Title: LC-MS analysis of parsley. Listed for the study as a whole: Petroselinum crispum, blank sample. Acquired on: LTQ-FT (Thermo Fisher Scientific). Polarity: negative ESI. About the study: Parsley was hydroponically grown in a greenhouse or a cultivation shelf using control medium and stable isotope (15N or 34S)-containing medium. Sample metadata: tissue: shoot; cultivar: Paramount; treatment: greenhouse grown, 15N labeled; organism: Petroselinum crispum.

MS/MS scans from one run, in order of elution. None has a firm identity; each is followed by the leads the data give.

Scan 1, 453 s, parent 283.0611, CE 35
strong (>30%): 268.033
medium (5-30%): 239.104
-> Ion formula probably C16H11O5-. Some main peaks are unassigned, so the spectrum may be mixed.

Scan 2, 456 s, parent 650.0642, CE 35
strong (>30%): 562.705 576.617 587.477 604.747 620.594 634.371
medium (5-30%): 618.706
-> Likely inorganic or metal-containing ion. Estimated probability 0.65.

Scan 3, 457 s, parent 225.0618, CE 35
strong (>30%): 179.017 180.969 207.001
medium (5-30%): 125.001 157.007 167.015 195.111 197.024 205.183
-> Ion formula probably C7H13O8-. This scan alone may not settle the call. Some main peaks are unassigned, so the spectrum may be mixed. The spectrum may be mixed.

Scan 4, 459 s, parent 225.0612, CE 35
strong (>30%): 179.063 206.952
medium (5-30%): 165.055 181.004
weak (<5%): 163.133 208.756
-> Ion formula probably C7H13O8-. This ion alone may not settle the call. Some main peaks are unassigned, so the spectrum may be mixed.

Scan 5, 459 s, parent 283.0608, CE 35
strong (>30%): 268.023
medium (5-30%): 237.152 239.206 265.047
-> Ion formula probably C16H11O5-. This scan alone may not settle the call. Some main peaks are unassigned, so the spectrum may be mixed.

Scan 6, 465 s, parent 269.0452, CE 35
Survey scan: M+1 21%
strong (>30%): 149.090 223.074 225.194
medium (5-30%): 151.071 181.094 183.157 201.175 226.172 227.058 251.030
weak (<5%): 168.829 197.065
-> Ion formula probably C15H9O5-. Some main peaks are unassigned, so the spectrum may be mixed.

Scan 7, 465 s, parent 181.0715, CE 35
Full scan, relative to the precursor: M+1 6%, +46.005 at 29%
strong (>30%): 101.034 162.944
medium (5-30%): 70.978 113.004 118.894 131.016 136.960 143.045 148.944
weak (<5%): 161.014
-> Ion formula probably C6H13O6-. Some main peaks are unassigned, so the spectrum may be mixed.

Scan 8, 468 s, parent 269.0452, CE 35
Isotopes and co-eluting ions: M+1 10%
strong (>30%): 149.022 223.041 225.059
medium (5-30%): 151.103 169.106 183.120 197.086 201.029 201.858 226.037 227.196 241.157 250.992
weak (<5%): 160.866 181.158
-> Ion formula probably C15H9O5-.

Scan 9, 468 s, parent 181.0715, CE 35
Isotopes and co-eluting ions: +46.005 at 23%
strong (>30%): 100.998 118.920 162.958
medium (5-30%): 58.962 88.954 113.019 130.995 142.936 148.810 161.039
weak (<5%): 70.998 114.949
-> Ion formula probably C6H13O6-. This scan alone may not settle the call. Some main peaks are unassigned, so the spectrum may be mixed.

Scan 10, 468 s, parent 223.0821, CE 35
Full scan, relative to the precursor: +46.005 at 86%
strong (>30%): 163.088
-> Ion formula probably C8H15O7-. This scan alone may not settle the call. Some main peaks are unassigned, so the spectrum may be mixed.

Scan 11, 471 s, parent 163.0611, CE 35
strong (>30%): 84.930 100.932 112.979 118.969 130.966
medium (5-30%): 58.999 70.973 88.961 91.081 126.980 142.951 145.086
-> Ion formula probably C6H11O5-. Some main peaks are unassigned, so the spectrum may be mixed. The spectrum may be mixed.

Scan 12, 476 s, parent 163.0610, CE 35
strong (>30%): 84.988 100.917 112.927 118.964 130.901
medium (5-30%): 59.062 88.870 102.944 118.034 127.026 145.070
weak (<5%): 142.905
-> Ion formula probably C6H11O5-. This scan alone may not settle the call. Some main peaks are unassigned, so the spectrum may be mixed. The spectrum may be mixed.

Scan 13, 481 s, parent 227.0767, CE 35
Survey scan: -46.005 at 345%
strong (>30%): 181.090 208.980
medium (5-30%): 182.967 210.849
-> Ion formula probably C7H15O8-. This ion alone may not settle the call. Some main peaks are unassigned, so the spectrum may be mixed.

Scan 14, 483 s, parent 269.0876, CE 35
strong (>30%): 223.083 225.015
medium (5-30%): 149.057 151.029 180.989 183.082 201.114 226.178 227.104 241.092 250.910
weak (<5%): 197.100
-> Ion formula C9H17O9-; adduct and structure open. This ion alone may not settle the call. Some main peaks are unassigned, so the spectrum may be mixed. The spectrum may be mixed.

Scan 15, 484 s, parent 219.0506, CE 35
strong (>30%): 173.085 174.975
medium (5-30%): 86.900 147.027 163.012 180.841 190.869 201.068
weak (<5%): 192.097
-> Ion formula probably C8H11O7-. This scan alone may not settle the call. Some main peaks are unassigned, so the spectrum may be mixed.

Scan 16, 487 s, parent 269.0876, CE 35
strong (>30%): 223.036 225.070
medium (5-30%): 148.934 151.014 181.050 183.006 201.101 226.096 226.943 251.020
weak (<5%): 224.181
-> Ion formula C9H17O9-; adduct and structure open. This ion alone may not settle the call. Some main peaks are unassigned, so the spectrum may be mixed. The spectrum may be mixed.

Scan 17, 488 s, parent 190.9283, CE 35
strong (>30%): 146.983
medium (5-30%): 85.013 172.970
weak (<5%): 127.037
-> Likely inorganic or metal-containing ion. Estimated probability 0.65. The spectrum may be mixed.

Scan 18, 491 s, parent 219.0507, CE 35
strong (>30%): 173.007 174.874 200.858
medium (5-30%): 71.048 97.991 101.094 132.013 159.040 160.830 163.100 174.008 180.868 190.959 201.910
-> Ion formula probably C8H11O7-. This scan alone may not settle the call. Some main peaks are unassigned, so the spectrum may be mixed.

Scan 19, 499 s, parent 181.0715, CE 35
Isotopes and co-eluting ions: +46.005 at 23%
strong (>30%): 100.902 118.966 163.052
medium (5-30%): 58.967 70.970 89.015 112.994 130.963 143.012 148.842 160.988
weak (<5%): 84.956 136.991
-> Ion formula probably C6H13O6-. This scan alone may not settle the call. Some main peaks are unassigned, so the spectrum may be mixed.

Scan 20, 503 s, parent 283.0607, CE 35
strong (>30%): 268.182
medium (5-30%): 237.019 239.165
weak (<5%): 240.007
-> Ion formula probably C16H11O5-. This scan alone may not settle the call. Some main peaks are unassigned, so the spectrum may be mixed.

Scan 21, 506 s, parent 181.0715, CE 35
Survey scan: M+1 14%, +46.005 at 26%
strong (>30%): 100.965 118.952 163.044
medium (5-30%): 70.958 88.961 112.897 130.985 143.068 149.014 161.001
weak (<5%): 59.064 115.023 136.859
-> Ion formula probably C6H13O6-. This scan alone may not settle the call. Some main peaks are unassigned, so the spectrum may be mixed.

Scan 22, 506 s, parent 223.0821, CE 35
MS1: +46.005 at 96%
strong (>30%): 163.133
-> Ion formula probably C8H15O7-. This scan alone may not settle the call. Some main peaks are unassigned, so the spectrum may be mixed.

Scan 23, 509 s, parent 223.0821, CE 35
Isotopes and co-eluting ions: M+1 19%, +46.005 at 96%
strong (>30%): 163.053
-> Ion formula probably C8H15O7-. This scan alone may not settle the call. Some main peaks are unassigned, so the spectrum may be mixed.

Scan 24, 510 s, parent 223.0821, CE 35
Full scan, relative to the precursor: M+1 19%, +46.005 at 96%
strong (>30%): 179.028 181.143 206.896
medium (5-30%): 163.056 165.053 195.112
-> Ion formula probably C8H15O7-. This scan alone may not settle the call. Some main peaks are unassigned, so the spectrum may be mixed.

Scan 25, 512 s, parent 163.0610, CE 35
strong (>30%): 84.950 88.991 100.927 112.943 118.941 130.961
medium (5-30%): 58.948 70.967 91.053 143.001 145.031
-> Ion formula probably C6H11O5-. This scan alone may not settle the call. Some main peaks are unassigned, so the spectrum may be mixed.
